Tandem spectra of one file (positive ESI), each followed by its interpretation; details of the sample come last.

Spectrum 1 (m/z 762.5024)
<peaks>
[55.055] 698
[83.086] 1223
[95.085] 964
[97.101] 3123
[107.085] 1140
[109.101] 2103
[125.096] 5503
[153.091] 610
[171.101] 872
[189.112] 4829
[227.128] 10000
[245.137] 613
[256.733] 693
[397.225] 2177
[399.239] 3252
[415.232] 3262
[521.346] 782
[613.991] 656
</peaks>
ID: Ion formula probably C39H72NO13+. Retention 361 s.

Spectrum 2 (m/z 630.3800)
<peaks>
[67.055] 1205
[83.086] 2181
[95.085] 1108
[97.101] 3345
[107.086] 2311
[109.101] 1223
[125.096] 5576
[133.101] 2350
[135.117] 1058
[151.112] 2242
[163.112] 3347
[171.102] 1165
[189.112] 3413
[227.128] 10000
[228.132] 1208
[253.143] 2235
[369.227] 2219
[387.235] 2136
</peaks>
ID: Low-mass fragments fit 163.112 C11H15O+, 133.101 C10H13+, 125.096 C8H13O+, 107.086 C8H11+, 97.101 C7H13+. Formula: undetermined. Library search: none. Retention 355 s.

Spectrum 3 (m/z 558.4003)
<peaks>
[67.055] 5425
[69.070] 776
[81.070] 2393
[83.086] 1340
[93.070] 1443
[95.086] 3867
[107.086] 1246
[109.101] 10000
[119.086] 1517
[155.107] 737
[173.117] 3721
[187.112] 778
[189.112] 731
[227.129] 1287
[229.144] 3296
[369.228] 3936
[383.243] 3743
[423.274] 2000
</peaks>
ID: Low-mass fragments fit 173.117 C9H17O3+, 109.101 C8H13+, 95.086 C7H11+, 81.070 C6H9+, 67.055 C5H7+. Formula candidates: C30H56NO8+ (score 0.18, explains 91%). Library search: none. Retention 402 s.

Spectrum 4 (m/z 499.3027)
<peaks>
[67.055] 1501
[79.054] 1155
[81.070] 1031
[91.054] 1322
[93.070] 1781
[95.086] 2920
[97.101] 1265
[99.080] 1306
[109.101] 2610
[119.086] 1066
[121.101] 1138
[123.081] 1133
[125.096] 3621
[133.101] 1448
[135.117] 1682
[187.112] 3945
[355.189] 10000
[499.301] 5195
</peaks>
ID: Ion formula probably C28H44NaO6+. The call may need more than this one scan. Retention 399 s.

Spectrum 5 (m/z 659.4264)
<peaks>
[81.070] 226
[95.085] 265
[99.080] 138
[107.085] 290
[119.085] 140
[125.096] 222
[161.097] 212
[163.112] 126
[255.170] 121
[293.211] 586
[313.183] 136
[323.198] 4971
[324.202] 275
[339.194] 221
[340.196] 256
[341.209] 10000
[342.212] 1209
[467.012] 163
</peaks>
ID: Ion formula probably C40H60NaO6+. Retention 372 s.

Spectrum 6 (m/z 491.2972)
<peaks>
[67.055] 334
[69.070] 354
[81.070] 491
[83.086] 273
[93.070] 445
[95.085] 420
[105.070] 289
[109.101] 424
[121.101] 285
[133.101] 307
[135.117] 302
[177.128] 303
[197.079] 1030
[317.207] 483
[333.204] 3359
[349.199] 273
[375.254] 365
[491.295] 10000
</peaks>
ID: Ion C26H44NaO7+, likely [M+Na]+ of C26H44O7; structure open. Retention 395 s.

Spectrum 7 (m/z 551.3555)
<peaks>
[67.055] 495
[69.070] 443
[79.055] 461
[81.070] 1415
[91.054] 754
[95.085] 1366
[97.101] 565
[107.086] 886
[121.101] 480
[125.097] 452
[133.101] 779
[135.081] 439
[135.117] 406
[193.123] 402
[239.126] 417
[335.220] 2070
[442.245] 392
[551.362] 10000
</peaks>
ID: Low-mass fragments fit 133.101 C10H13+, 107.086 C8H11+, 95.085 C7H11+, 91.054 C7H7+, 81.070 C6H9+. Formula: undetermined. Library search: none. Retention 370 s.

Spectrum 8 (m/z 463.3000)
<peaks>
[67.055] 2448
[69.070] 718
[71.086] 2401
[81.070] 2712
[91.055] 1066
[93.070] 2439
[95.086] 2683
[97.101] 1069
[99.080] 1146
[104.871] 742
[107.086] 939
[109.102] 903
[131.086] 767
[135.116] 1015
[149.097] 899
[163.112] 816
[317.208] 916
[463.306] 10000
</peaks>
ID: Low-mass fragments fit 95.086 C7H11+, 93.070 C7H9+, 81.070 C6H9+, 71.086 C5H11+, 67.055 C5H7+. Formula candidates: C22H43N2O8+ (score 0.44, explains 84%). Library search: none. Retention 393 s.

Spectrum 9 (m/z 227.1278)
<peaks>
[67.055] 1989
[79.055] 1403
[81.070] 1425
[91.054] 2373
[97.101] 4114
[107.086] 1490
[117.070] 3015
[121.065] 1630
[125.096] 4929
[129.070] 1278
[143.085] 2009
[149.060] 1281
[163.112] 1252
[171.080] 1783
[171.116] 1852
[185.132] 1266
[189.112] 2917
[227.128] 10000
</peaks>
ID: Neutral losses: CH2O2 + H2O to 163.112, C6H10O4 to 81.070. Low-mass fragments fit 125.096 C8H13O+, 121.065 C8H9O+, 97.101 C7H13+, 91.054 C7H7+, 67.055 C5H7+. Formula candidates: C12H19O4+ (score 0.62, explains 91%). Top candidate: [M+H]+ of C12H18O4. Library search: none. Retention 389 s.

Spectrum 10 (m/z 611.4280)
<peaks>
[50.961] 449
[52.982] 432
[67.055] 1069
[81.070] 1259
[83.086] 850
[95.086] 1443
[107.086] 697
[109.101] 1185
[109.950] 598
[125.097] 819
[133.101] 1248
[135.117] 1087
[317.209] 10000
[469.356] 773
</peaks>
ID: Tentatively the lipid FA 18:3;O (C18H30O3, [2M+Na]+). This ion alone may not settle the call. Retention 396 s.

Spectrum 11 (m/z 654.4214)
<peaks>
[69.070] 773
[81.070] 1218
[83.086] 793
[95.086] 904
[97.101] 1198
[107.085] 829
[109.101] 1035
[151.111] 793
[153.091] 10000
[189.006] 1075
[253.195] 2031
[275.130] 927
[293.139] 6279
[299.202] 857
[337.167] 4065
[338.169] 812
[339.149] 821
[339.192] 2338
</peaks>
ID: Low-mass fragments fit 153.091 C9H13O2+, 109.101 C8H13+, 97.101 C7H13+, 95.086 C7H11+, 81.070 C6H9+. Formula: undetermined. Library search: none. Retention 399 s.

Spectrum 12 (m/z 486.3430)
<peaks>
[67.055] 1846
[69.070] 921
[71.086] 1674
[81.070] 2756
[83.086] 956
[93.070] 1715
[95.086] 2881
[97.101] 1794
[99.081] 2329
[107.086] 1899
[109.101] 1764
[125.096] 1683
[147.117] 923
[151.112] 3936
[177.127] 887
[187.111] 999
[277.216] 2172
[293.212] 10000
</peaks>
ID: Ion C26H48NO7+, likely [M+NH4]+ of C26H44O7; structure open. This ion alone may not settle the call. Retention 396 s.

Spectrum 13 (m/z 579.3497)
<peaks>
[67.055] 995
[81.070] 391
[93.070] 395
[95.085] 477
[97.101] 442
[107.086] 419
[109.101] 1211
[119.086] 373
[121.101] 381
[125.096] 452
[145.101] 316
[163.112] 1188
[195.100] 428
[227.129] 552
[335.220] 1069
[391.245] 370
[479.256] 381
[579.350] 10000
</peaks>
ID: Ion formula probably C30H52NaO9+. This ion alone may not settle the call. Retention 380 s.

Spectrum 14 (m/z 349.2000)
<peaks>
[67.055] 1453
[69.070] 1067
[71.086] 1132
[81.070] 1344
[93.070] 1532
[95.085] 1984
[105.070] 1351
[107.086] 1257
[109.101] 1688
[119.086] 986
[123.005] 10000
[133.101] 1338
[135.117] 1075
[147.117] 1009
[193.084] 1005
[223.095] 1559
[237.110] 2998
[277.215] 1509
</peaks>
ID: Ion C20H29O5+, likely [M+H]+ of C20H28O5; structure open. Retention 377 s.

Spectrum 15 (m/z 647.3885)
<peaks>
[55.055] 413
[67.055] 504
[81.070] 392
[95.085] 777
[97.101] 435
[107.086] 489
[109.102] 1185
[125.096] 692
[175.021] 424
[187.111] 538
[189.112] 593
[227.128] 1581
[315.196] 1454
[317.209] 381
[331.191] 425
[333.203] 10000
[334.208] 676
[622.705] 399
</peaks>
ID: Low-mass fragments fit 125.096 C8H13O+, 109.102 C8H13+, 95.085 C7H11+, 67.055 C5H7+. Formula: undetermined. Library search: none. Retention 366 s.

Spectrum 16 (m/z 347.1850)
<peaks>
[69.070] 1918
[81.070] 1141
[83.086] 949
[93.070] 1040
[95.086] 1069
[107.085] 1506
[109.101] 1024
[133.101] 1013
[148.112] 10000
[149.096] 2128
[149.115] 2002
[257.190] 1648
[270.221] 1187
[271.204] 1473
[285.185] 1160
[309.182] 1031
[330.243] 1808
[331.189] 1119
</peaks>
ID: Ion formula probably C20H27O5+. Retention 370 s.

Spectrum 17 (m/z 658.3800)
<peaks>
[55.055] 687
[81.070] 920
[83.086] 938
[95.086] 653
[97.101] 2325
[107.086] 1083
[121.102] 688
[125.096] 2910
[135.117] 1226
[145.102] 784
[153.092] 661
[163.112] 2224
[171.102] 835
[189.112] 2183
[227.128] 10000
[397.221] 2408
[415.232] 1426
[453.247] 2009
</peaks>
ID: Ion C33H56NO12+, likely [M+NH4]+ of C33H52O12; structure open. This scan alone may not settle the call. Retention 360 s.

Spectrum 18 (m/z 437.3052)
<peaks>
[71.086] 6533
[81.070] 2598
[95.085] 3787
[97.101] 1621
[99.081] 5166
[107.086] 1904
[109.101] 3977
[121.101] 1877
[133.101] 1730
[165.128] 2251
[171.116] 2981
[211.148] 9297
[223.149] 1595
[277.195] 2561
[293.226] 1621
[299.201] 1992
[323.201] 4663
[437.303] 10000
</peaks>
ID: Ion formula probably C29H41O3+. Retention 379 s.

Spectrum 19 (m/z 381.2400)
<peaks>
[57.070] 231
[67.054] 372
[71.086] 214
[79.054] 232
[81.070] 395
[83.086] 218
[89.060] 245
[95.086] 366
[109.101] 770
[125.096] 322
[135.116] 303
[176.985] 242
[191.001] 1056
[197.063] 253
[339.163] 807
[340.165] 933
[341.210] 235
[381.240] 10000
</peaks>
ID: Ion formula probably C23H34NaO3+. This ion alone may not settle the call. Retention 402 s.

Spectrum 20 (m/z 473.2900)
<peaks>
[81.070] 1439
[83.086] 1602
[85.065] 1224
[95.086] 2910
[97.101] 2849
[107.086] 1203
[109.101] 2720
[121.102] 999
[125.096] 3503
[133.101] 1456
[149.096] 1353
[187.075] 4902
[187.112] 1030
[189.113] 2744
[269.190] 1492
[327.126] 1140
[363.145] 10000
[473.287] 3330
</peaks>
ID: Low-mass fragments fit 125.096 C8H13O+, 109.101 C8H13+, 97.101 C7H13+, 95.086 C7H11+, 83.086 C6H11+. Formula: undetermined. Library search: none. Retention 358 s.

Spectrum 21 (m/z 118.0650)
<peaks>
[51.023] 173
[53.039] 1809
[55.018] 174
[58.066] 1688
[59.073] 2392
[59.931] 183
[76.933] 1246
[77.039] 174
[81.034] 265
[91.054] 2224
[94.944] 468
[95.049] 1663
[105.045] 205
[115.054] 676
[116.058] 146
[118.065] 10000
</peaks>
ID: Neutral losses: HCN to 91.054. Composition C8H8N+; not identified further. Retention 391 s.

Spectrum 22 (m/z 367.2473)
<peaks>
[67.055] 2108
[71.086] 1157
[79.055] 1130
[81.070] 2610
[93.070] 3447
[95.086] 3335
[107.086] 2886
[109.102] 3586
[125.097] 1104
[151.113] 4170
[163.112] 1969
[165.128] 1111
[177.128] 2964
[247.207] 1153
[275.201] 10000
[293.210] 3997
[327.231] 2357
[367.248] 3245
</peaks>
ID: Ion C21H35O5+, likely [M+H]+ of C21H34O5; structure open. Retention 389 s.

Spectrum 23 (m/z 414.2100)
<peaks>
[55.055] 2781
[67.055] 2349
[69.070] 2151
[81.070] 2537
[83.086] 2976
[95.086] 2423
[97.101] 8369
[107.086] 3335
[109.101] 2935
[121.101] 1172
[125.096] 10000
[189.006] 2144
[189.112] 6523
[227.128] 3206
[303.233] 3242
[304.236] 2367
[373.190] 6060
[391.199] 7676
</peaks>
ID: Low-mass fragments fit 125.096 C8H13O+, 109.101 C8H13+, 107.086 C8H11+, 97.101 C7H13+, 83.086 C6H11+. Formula: undetermined. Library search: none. Retention 359 s.

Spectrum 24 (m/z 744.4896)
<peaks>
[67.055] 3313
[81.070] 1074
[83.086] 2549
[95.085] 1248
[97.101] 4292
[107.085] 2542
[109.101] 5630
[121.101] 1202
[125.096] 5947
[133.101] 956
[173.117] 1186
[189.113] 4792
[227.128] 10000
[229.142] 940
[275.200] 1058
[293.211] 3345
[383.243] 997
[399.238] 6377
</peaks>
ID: Low-mass fragments fit 125.096 C8H13O+, 109.101 C8H13+, 97.101 C7H13+, 83.086 C6H11+, 67.055 C5H7+. Formula candidates: C39H70NO12+ (score 0.13, explains 97%). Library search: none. Retention 401 s.

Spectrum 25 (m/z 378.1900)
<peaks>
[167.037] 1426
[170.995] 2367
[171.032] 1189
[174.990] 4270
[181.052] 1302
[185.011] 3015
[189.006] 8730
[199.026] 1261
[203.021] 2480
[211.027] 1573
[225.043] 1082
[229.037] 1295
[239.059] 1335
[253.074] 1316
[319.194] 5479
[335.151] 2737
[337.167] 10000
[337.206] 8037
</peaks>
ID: Formula: undetermined. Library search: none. Retention 400 s.

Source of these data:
MS platform: Q Exactive
Preparation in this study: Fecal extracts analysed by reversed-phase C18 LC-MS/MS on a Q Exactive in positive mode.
Run type: medium control
Dataset: ONR Primary - Rat - fecal
